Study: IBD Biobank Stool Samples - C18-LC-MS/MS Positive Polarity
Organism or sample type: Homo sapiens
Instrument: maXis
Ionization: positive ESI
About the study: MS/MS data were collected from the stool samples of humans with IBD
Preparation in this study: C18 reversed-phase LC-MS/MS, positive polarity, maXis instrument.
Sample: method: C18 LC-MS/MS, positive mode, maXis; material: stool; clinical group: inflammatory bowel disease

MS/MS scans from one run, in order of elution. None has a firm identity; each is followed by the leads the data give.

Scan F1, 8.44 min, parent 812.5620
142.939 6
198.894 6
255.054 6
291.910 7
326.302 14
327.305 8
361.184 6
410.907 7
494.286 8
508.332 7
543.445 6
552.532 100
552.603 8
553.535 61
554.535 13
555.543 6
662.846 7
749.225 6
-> Main product ions: 553.535 C39H69O+, 552.603 C37H78NO+, 552.532 C35H70NO3+, 494.286 C23H45NO8P+. A weak lead: PI-Cer 35:0;O3, C41H82NO12P, [M+H]+.

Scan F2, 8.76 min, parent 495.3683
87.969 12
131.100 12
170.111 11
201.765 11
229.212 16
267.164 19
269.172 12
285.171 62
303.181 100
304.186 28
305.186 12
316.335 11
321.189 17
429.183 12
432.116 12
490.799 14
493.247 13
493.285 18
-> No confident formula. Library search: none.

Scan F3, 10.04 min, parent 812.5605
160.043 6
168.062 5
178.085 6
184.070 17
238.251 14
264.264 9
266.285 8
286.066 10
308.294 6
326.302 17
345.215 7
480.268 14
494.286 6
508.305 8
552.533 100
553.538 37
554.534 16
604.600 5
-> Peaks explained: 552.533 C35H70NO3+, 494.286 C23H45NO8P+, 480.268 C22H43NO8P+, 286.066 C8H17NO8P+, 238.251 C16H32N+, 178.085 C10H12NO2+. Best ion formula, uncertain: C41H83NO12P+.

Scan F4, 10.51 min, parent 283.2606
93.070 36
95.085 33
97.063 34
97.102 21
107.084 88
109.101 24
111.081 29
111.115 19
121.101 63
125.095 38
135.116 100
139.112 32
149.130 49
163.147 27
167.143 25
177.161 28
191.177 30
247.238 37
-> Fragment formulas: 135.116 C10H15+, 121.101 C9H13+, 107.084 C8H11+. Likely formula C18H34O2 ([M+H]+, ion C18H35O2+).

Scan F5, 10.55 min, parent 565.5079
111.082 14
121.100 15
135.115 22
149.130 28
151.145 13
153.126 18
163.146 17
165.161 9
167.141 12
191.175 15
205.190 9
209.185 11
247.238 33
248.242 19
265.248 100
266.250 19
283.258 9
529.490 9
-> Fragments with one fitting formula: 121.100 C9H13+. No confident formula. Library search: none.

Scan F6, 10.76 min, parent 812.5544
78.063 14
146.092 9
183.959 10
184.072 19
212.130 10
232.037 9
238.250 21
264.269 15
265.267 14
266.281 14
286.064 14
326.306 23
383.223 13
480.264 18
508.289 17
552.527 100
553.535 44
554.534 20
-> Fragments: 508.289 C24H46NO8S+, 326.306 C20H40NO2+, 264.269 C18H34N+. A weak lead: SHexCer 35:0;O3, C41H81NO12S, [M+H]+.

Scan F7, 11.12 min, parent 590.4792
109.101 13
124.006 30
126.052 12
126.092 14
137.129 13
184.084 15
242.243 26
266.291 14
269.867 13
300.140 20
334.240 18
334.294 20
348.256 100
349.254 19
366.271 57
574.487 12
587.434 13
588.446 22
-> Fragment formulas: 348.256 C18H38NO3S+, 334.294 C18H40NO4+, 334.240 C17H36NO3S+, 124.006 C2H6NO3S+. Best ion formula, uncertain: C33H68NO5S+.

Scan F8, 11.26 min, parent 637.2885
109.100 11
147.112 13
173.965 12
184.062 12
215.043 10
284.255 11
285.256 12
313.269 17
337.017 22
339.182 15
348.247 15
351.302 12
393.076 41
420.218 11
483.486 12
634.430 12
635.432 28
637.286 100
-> Fragments with one fitting formula: 147.112 C6H15N2O2+, 109.100 C8H13+. No confident formula. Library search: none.
